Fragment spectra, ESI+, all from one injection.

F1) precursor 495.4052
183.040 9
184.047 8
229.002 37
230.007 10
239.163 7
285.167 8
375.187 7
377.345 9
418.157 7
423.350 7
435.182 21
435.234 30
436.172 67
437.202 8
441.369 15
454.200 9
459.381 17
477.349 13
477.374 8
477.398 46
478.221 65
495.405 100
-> Ion formula probably C30H55O5+. A better scan would help confirm this. Elutes at 94 s.

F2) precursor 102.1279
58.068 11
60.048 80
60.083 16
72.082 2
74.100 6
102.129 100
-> Ion formula probably C6H16N+. Elutes at 98 s.

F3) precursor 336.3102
89.060 26
107.071 3
133.087 10
151.096 100 C6H15O4+ (loss of C12H27N)
169.158 6 C11H21O+ (loss of C7H21NO3)
319.284 44 C18H39O4+ (loss of NH3)
336.309 34 precursor
-> [M+NH4]+ of C18H38O4; probably Triethylene Glycol Monododecyl Ether, CCCCCCCCCCCCOCCOCCOCCO or a near isomer. Likely class: Organooxygen compounds. (p = 0.80). Elutes at 109 s.
Possible structures for C18H38O4 [M+NH4]+ (probability): Triethylene Glycol Monododecyl Ether, CCCCCCCCCCCCOCCOCCOCCO: 80%; 2-[2-[2-(10-methylundecoxy)ethoxy]ethoxy]ethanol, CC(C)CCCCCCCCCOCCOCCOCCO: 3%; something else: 17%

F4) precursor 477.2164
117.009 4
147.021 6 C5H8O3P+
165.030 15
183.042 22
229.001 58
379.107 14 C15H25O7P2+ (loss of C7H14)
417.158 5 C19H31O6P2+ (loss of C3H8O)
434.235 4
435.168 100 C19H33O7P2+ (loss of C3H6)
477.217 59 precursor
-> Ion formula probably C22H39O7P2+. Likely class: Benzene and substituted derivatives. (p = 0.74). Elutes at 99 s.

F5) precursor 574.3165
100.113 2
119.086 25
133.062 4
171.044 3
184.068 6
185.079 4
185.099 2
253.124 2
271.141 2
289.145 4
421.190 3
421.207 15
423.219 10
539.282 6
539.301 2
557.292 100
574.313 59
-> Losses from the precursor: NH3 to 557.292. Fragments with one fitting formula: 119.086 C9H11+. Elutes at 105 s.

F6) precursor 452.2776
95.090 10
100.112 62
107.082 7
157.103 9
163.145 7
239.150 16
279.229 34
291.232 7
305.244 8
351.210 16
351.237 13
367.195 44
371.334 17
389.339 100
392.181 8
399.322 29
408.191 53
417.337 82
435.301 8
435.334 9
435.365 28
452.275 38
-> Fragments with one fitting formula: 100.112 C6H14N+. Elutes at 92 s.

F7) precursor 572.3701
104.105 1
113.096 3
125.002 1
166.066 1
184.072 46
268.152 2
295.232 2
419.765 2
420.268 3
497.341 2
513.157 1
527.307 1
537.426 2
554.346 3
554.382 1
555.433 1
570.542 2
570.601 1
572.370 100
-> The ion is C30H55NO7P+. Elutes at 103 s.

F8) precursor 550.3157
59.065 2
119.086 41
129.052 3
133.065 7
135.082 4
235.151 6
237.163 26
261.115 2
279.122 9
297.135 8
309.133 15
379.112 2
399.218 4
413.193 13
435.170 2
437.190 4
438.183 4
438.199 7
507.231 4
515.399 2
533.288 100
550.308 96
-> Losses from the precursor: NH3 to 533.288. Fragments with one fitting formula: 119.086 C9H11+. Ranked ion formulas (unconfirmed): C34H42F2NO3+ (81% of fragment height). Elutes at 100 s.

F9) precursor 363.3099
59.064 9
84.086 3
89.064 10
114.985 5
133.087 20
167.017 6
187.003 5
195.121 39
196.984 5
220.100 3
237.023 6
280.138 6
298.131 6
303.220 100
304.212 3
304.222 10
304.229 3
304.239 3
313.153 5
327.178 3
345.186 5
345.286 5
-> Ion formula probably C20H43O5+. A better scan would help confirm this. Elutes at 106 s.

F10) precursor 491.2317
117.011 3
147.021 3
165.031 8 C5H10O4P+
183.042 16
211.129 7
229.002 44 C5H11O6P2+
239.161 3
379.105 12
435.170 100 C19H33O7P2+ (loss of C4H8)
491.231 30 precursor
-> Ion formula probably C23H41O7P2+. Likely class: Benzene and substituted derivatives. (p = 0.59). Elutes at 105 s.

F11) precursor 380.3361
89.061 18
133.086 17
151.097 5 C6H15O4+
177.110 5
195.122 100 C8H19O5+ (loss of C12H27N)
320.198 7
363.310 67 C20H43O5+ (loss of NH3)
380.336 45 precursor
-> [M+NH4]+ of C20H42O5; probably 3,6,9,12-Tetraoxatetracosan-1-ol, CCCCCCCCCCCCOCCOCCOCCOCCO or a near isomer. Likely class: Organooxygen compounds. (p = 0.79). Elutes at 104 s.
Possible structures for C20H42O5 [M+NH4]+ (probability): 3,6,9,12-Tetraoxatetracosan-1-ol, CCCCCCCCCCCCOCCOCCOCCOCCO: 79%; 2-[2-[2-[2-(3-methylundecoxy)ethoxy]ethoxy]ethoxy]ethanol, CCCCCCCCC(C)CCOCCOCCOCCOCCO: 4%; something else: 17%

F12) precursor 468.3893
89.061 12
133.086 18
177.111 10
195.121 2
239.151 3
283.175 81 C12H27O7+ (loss of C12H27N)
451.363 28 C24H51O7+ (loss of NH3)
468.389 100 precursor
-> Tentatively Hexaethylene glycol monododecyl ether, CCCCCCCCCCCCOCCOCCOCCOCCOCCOCCO or a related isomer (C24H50O7, [M+NH4]+). Likely class: Organooxygen compounds. (p = 0.51). Elutes at 99 s.
Possible structures for C24H50O7 [M+NH4]+ (probability): Hexaethylene glycol monododecyl ether, CCCCCCCCCCCCOCCOCCOCCOCCOCCOCCO: 27%; CCCCCCCCCCC(C)OCCOCCOCCOCCOCCOCCO (in silico): 4%; CCCCCCCC(CCCC)OCCOCCOCCOCCOCCOCCO: 3%; something else: 66%

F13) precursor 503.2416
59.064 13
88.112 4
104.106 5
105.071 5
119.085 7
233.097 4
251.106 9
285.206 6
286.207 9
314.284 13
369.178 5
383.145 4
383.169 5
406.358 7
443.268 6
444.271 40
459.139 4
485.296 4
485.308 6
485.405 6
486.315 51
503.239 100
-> Fragments with one fitting formula: 104.106 C5H14NO+, 88.112 C5H14N+. Elutes at 97 s.

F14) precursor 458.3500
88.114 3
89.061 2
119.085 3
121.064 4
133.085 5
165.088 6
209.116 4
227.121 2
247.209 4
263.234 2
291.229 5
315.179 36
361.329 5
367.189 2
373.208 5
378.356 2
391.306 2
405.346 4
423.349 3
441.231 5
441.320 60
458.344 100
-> Fragments with one fitting formula: 119.085 C9H11+. Ranked ion formulas (unconfirmed): C25H48NO6+ (57% of fragment height). Elutes at 92 s.

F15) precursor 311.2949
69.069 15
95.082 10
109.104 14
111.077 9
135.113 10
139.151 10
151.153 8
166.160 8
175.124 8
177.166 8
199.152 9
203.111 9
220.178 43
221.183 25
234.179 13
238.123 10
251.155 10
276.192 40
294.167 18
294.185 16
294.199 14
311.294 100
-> Ion formula probably C20H39O2+. Elutes at 109 s.

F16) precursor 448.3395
88.114 2
89.061 3
133.084 4
225.042 2
327.226 4
328.218 9
340.211 6
344.203 5
348.723 11
389.264 97 C22H38NaO4+ (loss of C3H9N)
413.280 2
431.169 5
431.213 11
431.251 5
448.342 100 precursor
-> Ion formula probably C25H47NNaO4+. (p = 0.56). Elutes at 104 s.

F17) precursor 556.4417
89.060 5 C4H9O2+
133.086 11 C6H13O3+
177.112 6 C8H17O4+
221.139 2
265.166 1
283.177 1
327.202 2 C14H31O8+
371.227 45 C16H35O9+ (loss of C12H27N)
391.353 1
503.409 2
521.419 7
539.417 12 C28H59O9+ (loss of NH3)
556.441 100 precursor
-> Tentatively Octaethylene glycol monododecyl ether, CCCCCCCCCCCCOCCOCCOCCOCCOCCOCCOCCOCCO or a related isomer (C28H58O9, [M+NH4]+). Likely class: Organooxygen compounds. (p = 0.59). Elutes at 98 s.
Possible structures for C28H58O9 [M+NH4]+ (probability): Octaethylene glycol monododecyl ether, CCCCCCCCCCCCOCCOCCOCCOCCOCCOCCOCCOCCO: 59%; CCCCCCCCCCC(C)OCCOCCOCCOCCOCCOCCOCCOCCO (in silico): 3%; something else: 38%

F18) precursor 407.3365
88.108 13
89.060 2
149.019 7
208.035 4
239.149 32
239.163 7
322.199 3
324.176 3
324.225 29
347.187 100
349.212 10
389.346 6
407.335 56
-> The ion is C22H47O6+. A better scan would help confirm this. Elutes at 101 s.

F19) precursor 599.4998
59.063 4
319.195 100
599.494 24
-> Ion formula probably C34H67N2O6+. Another ion of the same compound would help confirm this. Elutes at 105 s.

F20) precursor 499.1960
104.107 2
184.073 3
185.075 3
186.077 3
187.012 1
187.082 1
250.984 3 C5H10NaO6P2+
393.176 4 C21H31O3P2+ (loss of CH7NaO4)
439.161 1
457.150 36 C19H32NaO7P2+ (loss of C3H6)
481.339 6
499.198 100 precursor
-> Ion formula probably C22H38NaO7P2+. Another ion of the same compound would help confirm this. (p = 0.68). Elutes at 99 s.

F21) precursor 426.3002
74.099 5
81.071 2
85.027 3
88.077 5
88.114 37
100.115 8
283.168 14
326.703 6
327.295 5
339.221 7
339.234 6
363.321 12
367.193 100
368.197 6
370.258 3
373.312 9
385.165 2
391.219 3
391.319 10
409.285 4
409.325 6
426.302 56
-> Ion formula probably C27H40NO3+. Elutes at 92 s.

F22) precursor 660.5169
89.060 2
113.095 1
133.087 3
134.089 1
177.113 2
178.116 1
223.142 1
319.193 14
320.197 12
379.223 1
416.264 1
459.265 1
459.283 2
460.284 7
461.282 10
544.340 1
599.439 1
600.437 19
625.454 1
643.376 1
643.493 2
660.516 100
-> Losses from the precursor: NH3 to 643.493. Fragments with one fitting formula: 89.060 C4H9O2+. Elutes at 111 s.

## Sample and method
Sample origin: Homo sapiens
Clinical group: Sudden Infant Death Syndrome
Material: postmortem serum
Method: positive mode
Project: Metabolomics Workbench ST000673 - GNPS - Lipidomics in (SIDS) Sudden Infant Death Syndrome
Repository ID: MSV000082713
